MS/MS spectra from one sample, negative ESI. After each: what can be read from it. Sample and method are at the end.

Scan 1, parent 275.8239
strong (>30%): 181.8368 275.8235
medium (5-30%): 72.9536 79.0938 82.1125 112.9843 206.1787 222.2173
Reads as inorganic or metal-containing ion. A better scan would help confirm this. (p = 0.78). Observed at 34.2 min. Energy setting: 21.5.

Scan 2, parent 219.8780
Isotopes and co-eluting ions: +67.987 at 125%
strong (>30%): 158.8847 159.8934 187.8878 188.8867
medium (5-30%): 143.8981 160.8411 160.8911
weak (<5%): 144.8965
Reads as inorganic or metal-containing ion. (p = 0.80). Observed at 34.2 min. Energy setting: 21.5.

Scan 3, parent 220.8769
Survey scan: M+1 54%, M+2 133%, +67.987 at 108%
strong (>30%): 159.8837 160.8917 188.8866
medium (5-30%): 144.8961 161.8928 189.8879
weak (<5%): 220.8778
Reads as inorganic or metal-containing ion. (p = 0.80). Observed at 34.2 min. Energy setting: 21.5.

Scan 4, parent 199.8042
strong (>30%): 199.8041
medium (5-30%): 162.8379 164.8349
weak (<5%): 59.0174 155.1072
Reads as inorganic or metal-containing ion. A better scan would help confirm this. (p = 0.78). Observed at 34.2 min. Energy setting: 21.5.

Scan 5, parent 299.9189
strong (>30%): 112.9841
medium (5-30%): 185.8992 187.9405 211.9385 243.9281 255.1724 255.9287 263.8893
Reads as inorganic or metal-containing ion. (p = 0.80) The spectrum may be mixed. Observed at 34.2 min. Energy setting: 21.5.

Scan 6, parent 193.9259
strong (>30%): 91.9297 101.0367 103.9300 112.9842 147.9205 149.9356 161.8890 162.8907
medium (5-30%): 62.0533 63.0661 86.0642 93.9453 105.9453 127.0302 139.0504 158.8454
Reads as inorganic or metal-containing ion. (p = 0.80) The spectrum may be mixed. Observed at 34.2 min. Energy setting: 21.5.

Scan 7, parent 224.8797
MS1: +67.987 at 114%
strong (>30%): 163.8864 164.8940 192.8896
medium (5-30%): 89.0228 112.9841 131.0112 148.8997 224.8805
Reads as inorganic or metal-containing ion. (p = 0.80). Observed at 34.2 min. Energy setting: 21.5.

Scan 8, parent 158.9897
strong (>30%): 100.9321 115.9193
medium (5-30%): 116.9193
Reads as inorganic or metal-containing ion. (p = 0.80) The spectrum may be mixed. Observed at 34.2 min. Energy setting: 21.5.

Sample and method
Organism: Solanum lycopersicum
Mass spectrometer: Thermo Q Exactive Plus Orbitrap
This injection: treatment: control (no waterlogging); strain: Moneymaker; extract: isopropanol/chloroform/methanol lipid extraction; method: C30 reversed phase, negative mode; material: roots; chromatography: Reversed phase; Thermo Accucore C30 (150 x 2.1mm,2.6um)
Dataset: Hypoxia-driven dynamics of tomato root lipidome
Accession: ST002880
